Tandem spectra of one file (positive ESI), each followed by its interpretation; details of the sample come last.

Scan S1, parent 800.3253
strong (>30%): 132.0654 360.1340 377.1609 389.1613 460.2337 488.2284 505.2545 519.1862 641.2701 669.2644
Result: Low-mass fragments fit 132.0654 C5H10NO3+. Retention time: 403 s.

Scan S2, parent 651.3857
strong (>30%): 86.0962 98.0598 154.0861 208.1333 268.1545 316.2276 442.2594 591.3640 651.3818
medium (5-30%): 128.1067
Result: Best ion formula, uncertain: C34H55N2O10+. (p = 0.59). Retention time: 405 s.
Peaks: m/z 651.3818 C34H55N2O10+ precursor | m/z 591.3640 C32H51N2O8+ loss of C2H4O2 | m/z 442.2594 C26H36NO5+ | m/z 316.2276 C20H30NO2+ | m/z 268.1545 C14H22NO4+ | m/z 208.1333 C12H18NO2+ | m/z 154.0861 C8H12NO2+ | m/z 128.1067 C7H14NO+ | m/z 98.0598 C5H8NO+ | m/z 86.0962 C5H12N+

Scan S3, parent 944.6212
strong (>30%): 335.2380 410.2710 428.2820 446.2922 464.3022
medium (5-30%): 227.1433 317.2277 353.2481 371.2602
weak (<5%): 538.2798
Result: Likely formula C26H41NO6 ([2M+NH4]+, ion C52H86N3O12+). Class: Steroids and steroid derivatives. Another ion of the same compound would help confirm this. (p = 0.90). Retention time: 405 s.
Peaks: m/z 538.2798 C31H40NO7+ | m/z 464.3022 C26H42NO6+ | m/z 446.2922 C29H38N2O2+• | m/z 428.2820 C29H36N2O+• | m/z 410.2710 C29H34N2+• | m/z 353.2481 C24H33O2+ | m/z 335.2380 C24H31O+ | m/z 317.2277 C24H29+ | m/z 227.1433 C16H19O+

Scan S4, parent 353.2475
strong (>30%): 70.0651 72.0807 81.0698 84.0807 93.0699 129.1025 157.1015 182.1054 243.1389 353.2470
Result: Candidate ion formulas, none certain: C16H37N2O4S+ (78% of fragment height). Low-mass fragments fit 157.1015 C12H13+, 129.1025 C6H13N2O+, 93.0699 C7H9+, 84.0807 C5H10N+, 81.0698 C6H9+, 72.0807 C4H10N+, 70.0651 C4H8N+. Retention time: 405 s.

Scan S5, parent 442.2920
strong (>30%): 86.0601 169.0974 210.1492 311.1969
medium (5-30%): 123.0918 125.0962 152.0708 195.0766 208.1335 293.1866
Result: Best ion formula, uncertain: C22H40N3O6+. (p = 0.51). Retention time: 406 s.
Peaks: m/z 311.1969 C16H27N2O4+ | m/z 293.1866 C16H25N2O3+ | m/z 210.1492 C12H20NO2+ | m/z 208.1335 C12H18NO2+ | m/z 195.0766 C9H11N2O3+ | m/z 169.0974 C8H13N2O2+ | m/z 152.0708 C8H10NO2+ | m/z 125.0962 C8H13O+ | m/z 123.0918 C7H11N2+ | m/z 86.0601 C4H8NO+

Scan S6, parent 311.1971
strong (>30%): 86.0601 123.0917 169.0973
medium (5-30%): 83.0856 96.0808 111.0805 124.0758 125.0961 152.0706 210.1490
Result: Best ion formula, uncertain: C16H27N2O4+. (p = 0.82). Retention time: 406 s.
Peaks: m/z 210.1490 C12H20NO2+ | m/z 169.0973 C8H13N2O2+ | m/z 152.0706 C8H10NO2+ | m/z 124.0758 C7H10NO+ | m/z 123.0917 C7H11N2+ | m/z 111.0805 C7H11O+ | m/z 96.0808 C6H10N+ | m/z 86.0601 C4H8NO+ | m/z 83.0856 C6H11+

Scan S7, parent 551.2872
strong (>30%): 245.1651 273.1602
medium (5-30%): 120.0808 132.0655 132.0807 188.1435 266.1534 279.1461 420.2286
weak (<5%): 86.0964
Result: Candidate ion formulas, none certain: C30H39N4O6+ (100% of fragment height). Low-mass fragments fit 132.0807 C9H10N+, 132.0655 C5H10NO3+, 120.0808 C8H10N+. Retention time: 406 s.

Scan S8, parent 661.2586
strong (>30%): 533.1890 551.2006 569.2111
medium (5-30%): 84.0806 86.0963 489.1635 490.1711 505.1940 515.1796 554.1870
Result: Low-mass fragments fit 86.0963 C5H12N+, 84.0806 C5H10N+. Retention time: 406 s.

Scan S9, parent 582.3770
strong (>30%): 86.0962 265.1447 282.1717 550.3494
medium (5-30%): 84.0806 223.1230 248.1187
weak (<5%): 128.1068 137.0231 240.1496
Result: Mass differences fit CH4O to 550.3494. Low-mass fragments fit 86.0962 C5H12N+, 84.0806 C5H10N+. Retention time: 407 s.

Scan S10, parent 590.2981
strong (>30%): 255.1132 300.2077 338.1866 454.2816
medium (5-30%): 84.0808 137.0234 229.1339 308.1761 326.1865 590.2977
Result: Best ion formula, uncertain: C32H40N5O6+. (p = 0.59). Retention time: 407 s.
Peaks: m/z 590.2977 C32H40N5O6+ precursor | m/z 454.2816 C25H36N5O3+ | m/z 338.1866 C20H24N3O2+ | m/z 326.1865 C19H24N3O2+ | m/z 308.1761 C19H22N3O+ | m/z 300.2077 C18H26N3O+ | m/z 255.1132 C15H15N2O2+ | m/z 229.1339 C14H17N2O+ | m/z 137.0234 C7H5O3+ | m/z 84.0808 C5H10N+

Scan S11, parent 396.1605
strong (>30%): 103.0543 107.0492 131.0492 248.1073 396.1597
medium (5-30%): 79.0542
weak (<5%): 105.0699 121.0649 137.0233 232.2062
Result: Candidate ion formulas, none certain: C26H22NO3+ (94% of fragment height). If C26H22NO3+: peaks explained: 248.1073 C17H14NO+, 137.0233 C7H5O3+, 131.0492 C9H7O+, 107.0492 C7H7O+, 105.0699 C8H9+, 103.0543 C8H7+, 79.0542 C6H7+. Retention time: 407 s.

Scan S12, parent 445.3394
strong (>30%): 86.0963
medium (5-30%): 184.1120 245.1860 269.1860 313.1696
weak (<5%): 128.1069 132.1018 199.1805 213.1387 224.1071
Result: Candidate ion formulas, none certain: C22H45N4O5+ (92% of fragment height). Top candidate: [M+H]+ of C22H44N4O5. If C22H45N4O5+: main product ions: 269.1860 C14H25N2O3+, 245.1860 C12H25N2O3+, 213.1387 C14H17N2+, 184.1120 C13H14N+, 128.1069 C7H14NO+, 86.0963 C5H12N+. Retention time: 408 s.

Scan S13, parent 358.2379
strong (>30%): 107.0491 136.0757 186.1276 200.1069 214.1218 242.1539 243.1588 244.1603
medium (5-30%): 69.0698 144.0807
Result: Low-mass fragments fit 144.0807 C10H10N+, 136.0757 C8H10NO+, 107.0491 C7H7O+, 69.0698 C5H9+. Retention time: 408 s.

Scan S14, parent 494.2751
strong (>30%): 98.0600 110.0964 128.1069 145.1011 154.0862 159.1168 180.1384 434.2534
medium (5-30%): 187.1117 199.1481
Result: Likely formula C26H39NO8 ([M+H]+, ion C26H40NO8+). (p = 0.71). Retention time: 409 s.
Peaks: m/z 434.2534 C24H36NO6+ loss of C2H4O2 | m/z 199.1481 C15H19+ | m/z 187.1117 C13H15O+ | m/z 180.1384 C11H18NO+ | m/z 159.1168 C12H15+ | m/z 154.0862 C8H12NO2+ | m/z 145.1011 C11H13+ | m/z 128.1069 C7H14NO+ | m/z 110.0964 C7H12N+ | m/z 98.0600 C5H8NO+

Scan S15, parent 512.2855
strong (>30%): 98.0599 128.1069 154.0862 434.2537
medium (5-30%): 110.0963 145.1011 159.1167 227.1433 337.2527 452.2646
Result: Best ion formula, uncertain: C26H42NO9+. (p = 0.83). Retention time: 409 s.
Peaks: m/z 452.2646 C24H38NO7+ loss of C2H4O2 | m/z 434.2537 C24H36NO6+ loss of C2H6O3 | m/z 337.2527 C24H33O+ | m/z 227.1433 C16H19O+ | m/z 159.1167 C12H15+ | m/z 154.0862 C8H12NO2+ | m/z 145.1011 C11H13+ | m/z 128.1069 C7H14NO+ | m/z 110.0963 C7H12N+ | m/z 98.0599 C5H8NO+

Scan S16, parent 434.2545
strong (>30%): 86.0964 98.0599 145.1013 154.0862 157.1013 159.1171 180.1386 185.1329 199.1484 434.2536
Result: Best ion formula, uncertain: C24H36NO6+. A better scan would help confirm this. (p = 0.73). Retention time: 409 s.
Peaks: m/z 434.2536 C24H36NO6+ precursor | m/z 199.1484 C15H19+ | m/z 185.1329 C14H17+ | m/z 180.1386 C11H18NO+ | m/z 159.1171 C12H15+ | m/z 157.1013 C12H13+ | m/z 154.0862 C8H12NO2+ | m/z 145.1013 C11H13+ | m/z 98.0599 C5H8NO+ | m/z 86.0964 C5H12N+

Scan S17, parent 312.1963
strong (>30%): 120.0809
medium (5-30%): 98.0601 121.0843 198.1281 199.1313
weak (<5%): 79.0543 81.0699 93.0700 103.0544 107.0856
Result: Likely formula C20H25NO2 ([M+H]+, ion C20H26NO2+). (p = 0.90). Retention time: 410 s.
Peaks: m/z 198.1281 C14H16N+ | m/z 120.0809 C8H10N+ | m/z 103.0544 C8H7+ | m/z 98.0601 C5H8NO+ | m/z 79.0543 C6H7+

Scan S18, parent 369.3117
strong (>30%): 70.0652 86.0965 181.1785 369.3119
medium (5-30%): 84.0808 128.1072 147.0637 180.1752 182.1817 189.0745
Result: Low-mass fragments fit 128.1072 C7H14NO+, 86.0965 C5H12N+, 84.0808 C5H10N+, 70.0652 C4H8N+. Retention time: 410 s.

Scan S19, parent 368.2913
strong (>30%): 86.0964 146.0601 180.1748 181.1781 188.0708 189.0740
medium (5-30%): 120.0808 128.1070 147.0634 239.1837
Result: Likely formula C20H37N3O3 ([M+H]+, ion C20H38N3O3+). Class: Carboxylic acids and derivatives. A better scan would help confirm this. (p = 0.83). Retention time: 410 s.
Ranked candidates for C20H37N3O3 [M+H]+: CC(=O)NC(CC(C)C)C(=O)NC(CC(C)C)C(=O)NC1CCCCC1 (in silico): 11% | not listed: 89%
Peaks: m/z 188.0708 C11H10NO2+ | m/z 180.1748 C12H22N+ | m/z 146.0601 C9H8NO+ | m/z 128.1070 C7H14NO+ | m/z 120.0808 C8H10N+ | m/z 86.0964 C5H12N+

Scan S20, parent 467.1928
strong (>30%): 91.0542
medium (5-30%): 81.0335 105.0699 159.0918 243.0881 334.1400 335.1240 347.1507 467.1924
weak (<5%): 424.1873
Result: Likely formula C24H26N4O6 ([M+H]+, ion C24H27N4O6+). Class: Pteridines and derivatives. (p = 0.85). Retention time: 410 s.
Ranked candidates for C24H26N4O6 [M+H]+: Cc1cc2nc3c(=O)n(Cc4ccccc4)c(=O)nc-3n(CC(O)C(O)C(O)CO)c2cc1C: 30% | not listed: 70%
Peaks: m/z 467.1924 C24H27N4O6+ precursor | m/z 424.1873 C23H26N3O5+ loss of HNCO | m/z 347.1507 C20H19N4O2+ | m/z 335.1240 C16H19N2O6+ | m/z 334.1400 C16H20N3O5+ | m/z 243.0881 C12H11N4O2+ | m/z 159.0918 C10H11N2+ | m/z 105.0699 C8H9+ | m/z 91.0542 C7H7+ | m/z 81.0335 C5H5O+

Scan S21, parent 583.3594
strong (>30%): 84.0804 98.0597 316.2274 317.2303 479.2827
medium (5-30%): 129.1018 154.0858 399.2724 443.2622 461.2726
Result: Composition C30H51N2O9+; not identified further. A better scan would help confirm this. Retention time: 411 s.

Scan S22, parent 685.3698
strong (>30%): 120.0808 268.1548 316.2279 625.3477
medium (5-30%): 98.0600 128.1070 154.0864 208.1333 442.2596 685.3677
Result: Candidate ion formulas, none certain: C37H53N2O10+ (100% of fragment height). Mass differences fit C2H4O2 to 625.3477. Low-mass fragments fit 154.0864 C8H12NO2+, 128.1070 C7H14NO+, 120.0808 C8H10N+, 98.0600 C5H8NO+. Retention time: 411 s.

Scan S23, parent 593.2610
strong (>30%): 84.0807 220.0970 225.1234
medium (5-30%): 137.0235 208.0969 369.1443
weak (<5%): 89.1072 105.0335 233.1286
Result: Candidate ion formulas, none certain: C34H36F3N2O4+ (100% of fragment height). Low-mass fragments fit 84.0807 C5H10N+. Retention time: 412 s.

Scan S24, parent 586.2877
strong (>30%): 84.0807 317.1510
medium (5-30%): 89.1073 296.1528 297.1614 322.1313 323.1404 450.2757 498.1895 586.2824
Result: Best ion formula, uncertain: C29H40N5O8+. (p = 0.71). Retention time: 412 s.
Peaks: m/z 586.2824 C29H40N5O8+ precursor | m/z 450.2757 C27H36N3O3+ | m/z 323.1404 C19H19N2O3+ | m/z 317.1510 C17H21N2O4+ | m/z 296.1528 C18H20N2O2+• | m/z 89.1073 C4H13N2+ | m/z 84.0807 C5H10N+

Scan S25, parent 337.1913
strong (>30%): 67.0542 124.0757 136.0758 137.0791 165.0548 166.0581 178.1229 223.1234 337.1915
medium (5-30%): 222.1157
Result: Candidate ion formulas, none certain: C21H25N2O2+ (73% of fragment height). Low-mass fragments fit 136.0758 C8H10NO+, 124.0757 C7H10NO+, 67.0542 C5H7+. Retention time: 413 s.

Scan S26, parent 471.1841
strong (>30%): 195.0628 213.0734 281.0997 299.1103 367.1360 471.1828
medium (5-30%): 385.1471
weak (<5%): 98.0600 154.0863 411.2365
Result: [M+Na]+ of C20H32O11, probably CC(O)CC(=O)OC(C)CC(=O)OC(C)CC(=O)OC(C)CC(=O)OC(C)CC(=O)O. Class: Carboxylic acids and derivatives. (p = 0.78). Retention time: 413 s.
Ranked candidates for C20H32O11 [M+Na]+: CC(O)CC(=O)OC(C)CC(=O)OC(C)CC(=O)OC(C)CC(=O)OC(C)CC(=O)O: 78% | not listed: 22%
Peaks: m/z 471.1828 C20H32NaO11+ precursor | m/z 385.1471 C16H26NaO9+ loss of C4H6O2 | m/z 367.1360 C16H24NaO8+ | m/z 299.1103 C12H20NaO7+ | m/z 281.0997 C12H18NaO6+ | m/z 213.0734 C8H14NaO5+ | m/z 195.0628 C8H12NaO4+

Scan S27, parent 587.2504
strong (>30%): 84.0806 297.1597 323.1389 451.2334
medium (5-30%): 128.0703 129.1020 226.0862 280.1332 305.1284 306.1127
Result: Candidate ion formulas, none certain: C32H35N4O7+ (100% of fragment height). Low-mass fragments fit 129.1020 C6H13N2O+, 128.0703 C6H10NO2+, 84.0806 C5H10N+. Retention time: 414 s.

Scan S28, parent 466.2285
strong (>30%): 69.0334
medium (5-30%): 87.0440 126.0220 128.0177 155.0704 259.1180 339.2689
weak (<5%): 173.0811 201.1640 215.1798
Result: Tentatively CC(O)CC(=O)OC(C)CC(=O)OC(C)CC(=O)OC(C)CC(=O)OC(C)CC(=O)O (C20H32O11, [M+NH4]+). Class: Carboxylic acids and derivatives. (p = 0.63). Retention time: 414 s.
Ranked candidates for C20H32O11 [M+NH4]+: CC(O)CC(=O)OC(C)CC(=O)OC(C)CC(=O)OC(C)CC(=O)OC(C)CC(=O)O: 63% | not listed: 37%
Peaks: m/z 259.1180 C12H19O6+ | m/z 215.1798 C16H23+ | m/z 201.1640 C15H21+ | m/z 173.0811 C8H13O4+ | m/z 155.0704 C8H11O3+ | m/z 87.0440 C4H7O2+ | m/z 69.0334 C4H5O+

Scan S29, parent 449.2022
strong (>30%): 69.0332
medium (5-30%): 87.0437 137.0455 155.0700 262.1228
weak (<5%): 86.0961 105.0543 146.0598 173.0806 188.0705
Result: [M+H]+ of C20H32O11, probably CC(O)CC(=O)OC(C)CC(=O)OC(C)CC(=O)OC(C)CC(=O)OC(C)CC(=O)O. Class: Carboxylic acids and derivatives. (p = 0.75). Retention time: 414 s.
Ranked candidates for C20H32O11 [M+H]+: CC(O)CC(=O)OC(C)CC(=O)OC(C)CC(=O)OC(C)CC(=O)OC(C)CC(=O)O: 75% | not listed: 25%
Peaks: m/z 155.0700 C8H11O3+ | m/z 137.0455 C4H9O5+ | m/z 87.0437 C4H7O2+ | m/z 69.0332 C4H5O+

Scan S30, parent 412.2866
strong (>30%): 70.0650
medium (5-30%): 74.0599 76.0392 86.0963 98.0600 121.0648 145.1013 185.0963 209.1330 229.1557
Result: Candidate ion formulas, none certain: C26H38NO3+ (89% of fragment height). Low-mass fragments fit 145.1013 C11H13+, 121.0648 C8H9O+, 98.0600 C5H8NO+, 86.0963 C5H12N+, 76.0392 C2H6NO2+, 74.0599 C3H8NO+, 70.0650 C4H8N+. Retention time: 414 s.

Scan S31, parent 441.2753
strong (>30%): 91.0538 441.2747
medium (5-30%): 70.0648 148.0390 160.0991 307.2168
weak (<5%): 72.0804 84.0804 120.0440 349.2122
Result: Candidate ion formulas, none certain: C26H37N2O4+ (82% of fragment height). Top candidate: [M+H]+ of C26H36N2O4. If C26H37N2O4+: peaks explained: 349.2122 C19H29N2O4+, 307.2168 C21H27N2+, 148.0390 C8H6NO2+, 120.0440 C7H6NO+, 91.0538 C7H7+, 84.0804 C5H10N+, 72.0804 C4H10N+, 70.0648 C4H8N+. Retention time: 415 s.

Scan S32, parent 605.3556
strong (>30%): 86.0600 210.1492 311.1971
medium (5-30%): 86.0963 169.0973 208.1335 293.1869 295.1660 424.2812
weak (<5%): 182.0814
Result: Best ion formula, uncertain: C31H49N4O8+. (p = 0.53). Retention time: 415 s.
Peaks: m/z 424.2812 C22H38N3O5+ | m/z 311.1971 C16H27N2O4+ | m/z 295.1660 C15H23N2O4+ | m/z 293.1869 C16H25N2O3+ | m/z 210.1492 C12H20NO2+ | m/z 208.1335 C12H18NO2+ | m/z 182.0814 C9H12NO3+ | m/z 169.0973 C8H13N2O2+ | m/z 86.0963 C5H12N+ | m/z 86.0600 C4H8NO+

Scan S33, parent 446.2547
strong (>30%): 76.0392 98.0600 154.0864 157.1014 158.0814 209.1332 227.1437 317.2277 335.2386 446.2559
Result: Composition C25H36NO6+; not identified further. A better scan would help confirm this. (p = 0.92). Retention time: 415 s.
Peaks: m/z 446.2559 C25H36NO6+ precursor | m/z 317.2277 C24H29+ | m/z 227.1437 C16H19O+ | m/z 209.1332 C16H17+ | m/z 158.0814 C7H12NO3+ | m/z 157.1014 C12H13+ | m/z 154.0864 C8H12NO2+ | m/z 98.0600 C5H8NO+ | m/z 76.0392 C2H6NO2+

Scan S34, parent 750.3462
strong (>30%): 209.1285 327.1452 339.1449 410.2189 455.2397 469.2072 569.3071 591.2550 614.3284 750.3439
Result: Candidate ion formulas, none certain: C36H52N3O14+ (100% of fragment height). Retention time: 416 s.

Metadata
Source: Burkholderia
Acquired on: Orbitrap ID-X
Preparation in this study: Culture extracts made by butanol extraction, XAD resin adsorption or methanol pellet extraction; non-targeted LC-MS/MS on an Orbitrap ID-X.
Medium: 2S4G
Method: Orbitrap ID-X LC-MS/MS
Extract: butanol
Study: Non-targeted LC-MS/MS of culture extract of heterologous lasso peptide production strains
